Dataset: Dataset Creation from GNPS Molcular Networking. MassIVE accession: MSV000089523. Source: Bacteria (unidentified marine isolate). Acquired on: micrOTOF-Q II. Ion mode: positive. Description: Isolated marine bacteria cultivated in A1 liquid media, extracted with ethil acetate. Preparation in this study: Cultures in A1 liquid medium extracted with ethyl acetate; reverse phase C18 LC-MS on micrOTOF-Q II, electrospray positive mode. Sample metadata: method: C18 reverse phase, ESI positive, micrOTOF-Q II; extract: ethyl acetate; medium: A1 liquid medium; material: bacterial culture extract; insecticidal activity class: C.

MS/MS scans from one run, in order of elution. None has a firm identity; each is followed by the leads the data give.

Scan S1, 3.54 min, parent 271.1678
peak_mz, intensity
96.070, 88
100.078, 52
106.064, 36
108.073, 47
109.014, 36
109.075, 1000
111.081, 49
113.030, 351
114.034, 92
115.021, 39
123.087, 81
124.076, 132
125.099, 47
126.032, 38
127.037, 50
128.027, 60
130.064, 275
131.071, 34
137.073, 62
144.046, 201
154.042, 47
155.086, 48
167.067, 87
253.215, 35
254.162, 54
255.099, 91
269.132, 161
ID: Unassigned.

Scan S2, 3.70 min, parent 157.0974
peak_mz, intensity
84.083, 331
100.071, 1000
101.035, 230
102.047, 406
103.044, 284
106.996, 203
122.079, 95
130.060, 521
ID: C7H13N2O2+; most likely C7H12N2O2 as [M+H]+. No structure assigned. Much of the strong signal is not assigned to this ion.

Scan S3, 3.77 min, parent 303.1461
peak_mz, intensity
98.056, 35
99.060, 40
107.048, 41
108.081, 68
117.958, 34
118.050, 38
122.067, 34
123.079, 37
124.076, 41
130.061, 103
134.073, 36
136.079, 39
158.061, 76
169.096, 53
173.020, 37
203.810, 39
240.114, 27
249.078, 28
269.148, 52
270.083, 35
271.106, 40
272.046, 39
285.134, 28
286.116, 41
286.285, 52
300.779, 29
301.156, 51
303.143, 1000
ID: Neutral losses: H2O to 285.134. By mass alone: 118.050 C4H8NO3+, 108.081 C7H10N+.

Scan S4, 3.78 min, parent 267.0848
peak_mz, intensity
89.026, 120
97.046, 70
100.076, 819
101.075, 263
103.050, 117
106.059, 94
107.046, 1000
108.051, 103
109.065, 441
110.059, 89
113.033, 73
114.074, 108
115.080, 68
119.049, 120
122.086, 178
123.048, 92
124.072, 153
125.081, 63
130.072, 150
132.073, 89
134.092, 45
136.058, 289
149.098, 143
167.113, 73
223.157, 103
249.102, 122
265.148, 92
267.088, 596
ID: By mass alone: 113.033 C4H5N2O2+, 109.065 C7H9O+, 100.076 C5H10NO+.

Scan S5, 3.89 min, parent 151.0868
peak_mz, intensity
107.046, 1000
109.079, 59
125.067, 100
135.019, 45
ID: C8H11N2O+; most likely C8H10N2O as [M+H]+. No structure assigned. Much of the strong signal is not assigned to this ion.

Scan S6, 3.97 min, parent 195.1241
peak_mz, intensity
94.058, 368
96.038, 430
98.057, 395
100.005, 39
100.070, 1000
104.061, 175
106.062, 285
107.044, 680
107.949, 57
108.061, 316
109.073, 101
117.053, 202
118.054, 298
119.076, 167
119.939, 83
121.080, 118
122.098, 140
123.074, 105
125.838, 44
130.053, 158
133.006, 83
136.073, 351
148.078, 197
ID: Neutral losses: C3H9NO2 to 104.061.

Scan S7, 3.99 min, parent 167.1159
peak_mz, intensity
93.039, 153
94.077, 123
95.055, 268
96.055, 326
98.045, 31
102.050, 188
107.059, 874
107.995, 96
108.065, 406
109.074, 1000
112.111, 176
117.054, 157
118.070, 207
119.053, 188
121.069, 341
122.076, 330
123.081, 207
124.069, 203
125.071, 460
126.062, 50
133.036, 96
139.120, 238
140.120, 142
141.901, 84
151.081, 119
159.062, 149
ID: Neutral losses: CO to 139.120. By mass alone: 112.111 C7H14N+.

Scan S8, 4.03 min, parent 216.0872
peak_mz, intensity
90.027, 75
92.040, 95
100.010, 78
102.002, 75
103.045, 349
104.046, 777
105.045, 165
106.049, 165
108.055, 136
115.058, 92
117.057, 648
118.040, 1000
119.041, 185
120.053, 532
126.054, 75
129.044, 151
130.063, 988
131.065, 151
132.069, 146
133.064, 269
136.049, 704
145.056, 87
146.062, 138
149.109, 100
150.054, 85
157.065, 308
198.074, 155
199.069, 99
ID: Neutral losses: H2O to 198.074. Tentative formulas, best first: C9H14NO5+, score 0.84. Top candidate: [M+H]+ of C9H13NO5. If C9H14NO5+: assigned ions: 198.074 C9H12NO4+, 150.054 C8H8NO2+, 126.054 C6H8NO2+.

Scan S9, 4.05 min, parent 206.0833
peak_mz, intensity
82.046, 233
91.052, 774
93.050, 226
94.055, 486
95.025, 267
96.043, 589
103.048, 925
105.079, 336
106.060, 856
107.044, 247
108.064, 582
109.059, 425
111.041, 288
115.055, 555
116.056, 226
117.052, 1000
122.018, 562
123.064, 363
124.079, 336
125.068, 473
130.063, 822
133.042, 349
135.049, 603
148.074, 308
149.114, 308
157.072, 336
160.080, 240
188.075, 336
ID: By mass alone: 115.055 C9H7+, 108.064 C3H10NO3+.

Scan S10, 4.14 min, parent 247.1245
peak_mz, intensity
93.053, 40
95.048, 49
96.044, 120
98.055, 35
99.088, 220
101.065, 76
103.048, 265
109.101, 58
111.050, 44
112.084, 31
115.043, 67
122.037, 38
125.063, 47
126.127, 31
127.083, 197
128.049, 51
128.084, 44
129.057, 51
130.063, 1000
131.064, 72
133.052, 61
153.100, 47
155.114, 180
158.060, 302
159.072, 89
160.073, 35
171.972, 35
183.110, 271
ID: By mass alone: 128.049 C9H6N+, 109.101 C8H13+.

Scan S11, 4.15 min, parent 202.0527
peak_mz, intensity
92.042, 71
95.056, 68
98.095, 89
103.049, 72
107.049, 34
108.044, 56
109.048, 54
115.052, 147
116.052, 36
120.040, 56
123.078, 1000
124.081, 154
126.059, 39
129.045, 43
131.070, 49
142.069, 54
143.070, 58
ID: By mass alone: 143.070 C7H11O3+, 98.095 C6H12N+.

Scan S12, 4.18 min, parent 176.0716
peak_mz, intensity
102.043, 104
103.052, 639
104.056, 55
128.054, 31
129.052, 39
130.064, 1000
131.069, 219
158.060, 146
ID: Neutral losses: H2O to 158.060.

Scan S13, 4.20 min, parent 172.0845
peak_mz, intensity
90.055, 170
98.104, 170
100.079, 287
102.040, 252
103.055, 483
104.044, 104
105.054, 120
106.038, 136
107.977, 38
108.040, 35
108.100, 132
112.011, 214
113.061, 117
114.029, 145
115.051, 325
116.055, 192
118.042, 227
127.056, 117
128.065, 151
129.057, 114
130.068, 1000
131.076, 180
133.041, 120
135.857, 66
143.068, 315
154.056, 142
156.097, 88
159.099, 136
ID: By mass alone: 105.054 C4H9O3+, 103.055 C8H7+.

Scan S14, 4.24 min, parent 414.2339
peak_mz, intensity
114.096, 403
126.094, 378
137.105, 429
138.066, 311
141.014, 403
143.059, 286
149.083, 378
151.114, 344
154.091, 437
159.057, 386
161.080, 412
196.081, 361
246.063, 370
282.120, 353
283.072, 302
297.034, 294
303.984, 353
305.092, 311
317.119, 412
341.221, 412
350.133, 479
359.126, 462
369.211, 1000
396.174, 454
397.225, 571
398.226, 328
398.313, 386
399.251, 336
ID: Neutral losses: CH3NO to 369.211. By mass alone: 143.059 C9H7N2+.

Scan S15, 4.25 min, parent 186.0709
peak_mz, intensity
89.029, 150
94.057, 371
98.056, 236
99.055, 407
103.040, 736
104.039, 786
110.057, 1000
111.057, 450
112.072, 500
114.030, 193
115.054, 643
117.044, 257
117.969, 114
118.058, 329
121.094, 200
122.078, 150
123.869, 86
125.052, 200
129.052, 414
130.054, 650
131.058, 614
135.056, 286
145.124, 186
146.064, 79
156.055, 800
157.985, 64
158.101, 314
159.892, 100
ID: By mass alone: 99.055 C4H7N2O+.

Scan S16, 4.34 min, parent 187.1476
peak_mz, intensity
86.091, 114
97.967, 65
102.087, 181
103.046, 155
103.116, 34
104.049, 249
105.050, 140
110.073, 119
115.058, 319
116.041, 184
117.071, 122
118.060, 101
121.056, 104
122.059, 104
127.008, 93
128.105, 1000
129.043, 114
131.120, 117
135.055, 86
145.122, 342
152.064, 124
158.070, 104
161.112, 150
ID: Unassigned.

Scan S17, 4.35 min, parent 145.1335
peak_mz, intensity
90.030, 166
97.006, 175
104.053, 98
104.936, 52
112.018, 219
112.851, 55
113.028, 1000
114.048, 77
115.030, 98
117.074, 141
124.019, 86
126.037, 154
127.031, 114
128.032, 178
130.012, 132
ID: Ion formula C7H17N2O+; adduct and structure open. Much of the strong signal is not assigned to this ion.

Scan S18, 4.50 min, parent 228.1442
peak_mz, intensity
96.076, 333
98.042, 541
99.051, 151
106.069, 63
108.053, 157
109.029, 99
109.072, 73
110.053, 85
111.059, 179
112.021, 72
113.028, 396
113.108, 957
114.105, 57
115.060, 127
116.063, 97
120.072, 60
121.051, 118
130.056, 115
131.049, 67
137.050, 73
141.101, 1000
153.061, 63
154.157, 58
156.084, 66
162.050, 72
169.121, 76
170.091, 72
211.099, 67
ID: By mass alone: 154.157 C10H20N+.

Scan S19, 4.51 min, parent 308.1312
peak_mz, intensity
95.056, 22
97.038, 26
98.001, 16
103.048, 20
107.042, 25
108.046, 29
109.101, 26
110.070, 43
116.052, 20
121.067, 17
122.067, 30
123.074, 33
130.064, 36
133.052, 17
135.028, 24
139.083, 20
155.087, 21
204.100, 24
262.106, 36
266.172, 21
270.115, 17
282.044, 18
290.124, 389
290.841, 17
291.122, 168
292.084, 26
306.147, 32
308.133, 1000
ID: By mass alone: 130.064 C9H8N+, 109.101 C8H13+.
